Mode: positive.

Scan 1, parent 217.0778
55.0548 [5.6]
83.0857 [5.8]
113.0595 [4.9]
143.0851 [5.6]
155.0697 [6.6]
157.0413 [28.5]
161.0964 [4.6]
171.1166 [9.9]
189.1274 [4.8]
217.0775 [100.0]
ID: Tentative composition C13H14OP+. The call may need more than this one scan. It comes off at 5.3 min.

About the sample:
Source given for the study: environmental samples
Acquired on: Q Exactive HF
Preparation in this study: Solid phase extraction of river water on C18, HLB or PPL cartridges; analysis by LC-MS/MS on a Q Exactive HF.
Material: river water dissolved organic matter
Extract: PPL solid phase extraction
Dataset: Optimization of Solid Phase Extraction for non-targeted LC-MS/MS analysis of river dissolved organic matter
